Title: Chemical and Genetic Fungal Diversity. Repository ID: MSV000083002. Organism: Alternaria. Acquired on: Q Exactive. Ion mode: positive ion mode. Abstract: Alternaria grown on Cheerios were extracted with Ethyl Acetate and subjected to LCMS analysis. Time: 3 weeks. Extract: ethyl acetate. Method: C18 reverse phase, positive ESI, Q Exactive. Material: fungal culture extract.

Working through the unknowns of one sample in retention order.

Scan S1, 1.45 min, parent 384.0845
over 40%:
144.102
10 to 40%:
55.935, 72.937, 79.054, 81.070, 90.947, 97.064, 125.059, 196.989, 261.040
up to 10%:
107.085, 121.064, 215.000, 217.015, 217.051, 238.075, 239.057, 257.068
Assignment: By mass alone: 144.102 C7H14NO2+, 125.059 C7H9O2+, 107.085 C8H11+, 97.064 C6H9O+, 81.070 C6H9+, 79.054 C6H7+.

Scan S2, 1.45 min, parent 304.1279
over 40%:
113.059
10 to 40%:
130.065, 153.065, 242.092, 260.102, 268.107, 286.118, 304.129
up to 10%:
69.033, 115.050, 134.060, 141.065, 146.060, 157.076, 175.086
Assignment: Tentatively CC(O)C1NC(=O)C2CC3(O)c4ccccc4NC3N2C1=O or a related isomer (C15H17N3O4, [M+H]+).
Peak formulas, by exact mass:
- 304.129: C15H18N3O4+ (precursor)
- 286.118: C15H16N3O3+ (loss of H2O)
- 268.107: C15H14N3O2+ (loss of 2 H2O)
- 260.102: C13H14N3O3+ (loss of C2H4O)
- 242.092: C13H12N3O2+ (loss of C2H6O2)
- 175.086: C10H11N2O+
- 157.076: C10H9N2+
- 153.065: C7H9N2O2+
- 146.060: C9H8NO+
- 141.065: C6H9N2O2+
- 134.060: C8H8NO+
- 130.065: C9H8N+
- 115.050: C4H7N2O2+
- 113.059: C6H9O2+
- 69.033: C4H5O+
Possible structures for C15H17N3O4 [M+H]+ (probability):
- 0.36 CC(O)C1NC(=O)C2CC3(O)c4ccccc4NC3N2C1=O
- 0.64 none of these

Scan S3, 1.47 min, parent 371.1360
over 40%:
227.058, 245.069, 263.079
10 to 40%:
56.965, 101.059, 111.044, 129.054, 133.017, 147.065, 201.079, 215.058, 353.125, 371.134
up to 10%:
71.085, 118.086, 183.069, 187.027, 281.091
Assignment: Neutral losses: H2O to 353.125. By mass alone: 129.054 C6H9O3+, 118.086 C5H12NO2+, 111.044 C6H7O2+, 101.059 C5H9O2+, 71.085 C5H11+.

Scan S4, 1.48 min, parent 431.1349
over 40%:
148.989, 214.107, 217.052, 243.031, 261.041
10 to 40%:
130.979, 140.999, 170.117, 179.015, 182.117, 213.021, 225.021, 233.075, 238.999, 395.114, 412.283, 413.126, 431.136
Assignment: Neutral losses: H2O to 413.126, 2 H2O to 395.114. By mass alone: 170.117 C9H16NO2+.

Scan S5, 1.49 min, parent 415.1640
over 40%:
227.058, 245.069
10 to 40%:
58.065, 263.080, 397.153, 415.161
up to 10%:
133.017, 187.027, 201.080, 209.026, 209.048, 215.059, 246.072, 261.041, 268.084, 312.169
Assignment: Formula candidates: C17H27N4O6S+ (89% of fragment height). Neutral losses: H2O to 397.153. By mass alone: 58.065 C3H8N+.

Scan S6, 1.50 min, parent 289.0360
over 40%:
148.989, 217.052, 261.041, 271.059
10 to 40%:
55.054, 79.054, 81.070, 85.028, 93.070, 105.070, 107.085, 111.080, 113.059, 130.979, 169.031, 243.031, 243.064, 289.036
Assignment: Likely iron adduct ion: FeC10H17O6+.

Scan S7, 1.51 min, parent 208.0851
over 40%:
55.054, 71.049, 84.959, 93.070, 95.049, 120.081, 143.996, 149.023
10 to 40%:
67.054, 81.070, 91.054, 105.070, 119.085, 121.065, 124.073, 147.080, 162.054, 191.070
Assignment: By mass alone: 105.070 C8H9+, 91.054 C7H7+, 71.049 C4H7O+, 67.054 C5H7+, 55.054 C4H7+. Commonly read as 91.054 (benzyl or tropylium), though other structures fit.

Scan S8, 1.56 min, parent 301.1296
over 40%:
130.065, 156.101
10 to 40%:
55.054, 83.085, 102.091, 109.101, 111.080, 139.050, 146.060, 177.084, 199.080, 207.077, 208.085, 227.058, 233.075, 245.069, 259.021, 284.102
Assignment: Neutral losses: NH3 to 284.102. By mass alone: 156.101 C8H14NO2+, 139.050 C6H7N2O2+, 130.065 C9H8N+, 111.080 C7H11O+, 109.101 C8H13+, 102.091 C5H12NO+, 83.085 C6H11+, 55.054 C4H7+. Commonly read as 130.065 (indole methylene), though other structures fit.

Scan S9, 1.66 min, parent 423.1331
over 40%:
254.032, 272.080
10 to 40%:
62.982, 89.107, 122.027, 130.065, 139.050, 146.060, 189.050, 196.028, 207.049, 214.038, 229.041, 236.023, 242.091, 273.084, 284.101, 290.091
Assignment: By mass alone: 139.050 C6H7N2O2+, 130.065 C9H8N+, 89.107 C4H13N2+.

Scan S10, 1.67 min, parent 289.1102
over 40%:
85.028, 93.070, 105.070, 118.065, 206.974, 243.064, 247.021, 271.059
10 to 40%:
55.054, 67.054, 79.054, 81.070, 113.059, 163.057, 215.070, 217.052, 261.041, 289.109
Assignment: By mass alone: 118.065 C8H8N+, 113.059 C6H9O2+, 105.070 C8H9+, 93.070 C7H9+, 85.028 C4H5O2+, 81.070 C6H9+, 79.054 C6H7+, 67.054 C5H7+, 55.054 C4H7+.

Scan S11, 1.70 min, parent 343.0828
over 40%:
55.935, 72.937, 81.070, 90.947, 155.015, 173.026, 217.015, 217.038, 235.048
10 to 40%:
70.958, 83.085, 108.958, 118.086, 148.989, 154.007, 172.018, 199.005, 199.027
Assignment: By mass alone: 118.086 C5H12NO2+, 83.085 C6H11+, 81.070 C6H9+.

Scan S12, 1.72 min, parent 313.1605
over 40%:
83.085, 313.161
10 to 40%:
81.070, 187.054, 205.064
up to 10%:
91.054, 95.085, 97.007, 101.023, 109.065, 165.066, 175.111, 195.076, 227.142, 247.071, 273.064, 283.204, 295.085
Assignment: By mass alone: 109.065 C7H9O+, 101.023 C4H5O3+, 95.085 C7H11+, 91.054 C7H7+, 83.085 C6H11+, 81.070 C6H9+.

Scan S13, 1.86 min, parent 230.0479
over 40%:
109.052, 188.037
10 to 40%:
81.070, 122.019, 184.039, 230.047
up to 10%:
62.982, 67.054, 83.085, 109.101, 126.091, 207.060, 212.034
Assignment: Formula candidates: C9H12NO4S+ (55% of fragment height). Top candidate: [M+H]+ of C9H11NO4S. Under C9H12NO4S+: fragments: 188.037 C7H10NO3S+, 126.091 C7H12NO+, 83.085 C6H11+, 81.070 C6H9+, 67.054 C5H7+. Neutral losses: C2H2O to 188.037.

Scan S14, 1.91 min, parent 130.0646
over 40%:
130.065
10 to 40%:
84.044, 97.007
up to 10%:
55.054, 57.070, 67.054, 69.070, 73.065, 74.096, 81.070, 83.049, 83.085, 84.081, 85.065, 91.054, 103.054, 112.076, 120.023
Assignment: Best ion formula, uncertain: C9H8N+. This spectrum alone may not be enough to confirm it.

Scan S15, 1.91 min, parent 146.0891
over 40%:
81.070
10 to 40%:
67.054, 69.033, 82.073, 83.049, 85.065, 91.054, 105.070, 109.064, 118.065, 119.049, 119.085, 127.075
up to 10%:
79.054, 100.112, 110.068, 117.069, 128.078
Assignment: Ion C7H13O3+, likely [M+H]+ of C7H12O3; structure open. The selected precursor is its M+1 isotope peak.
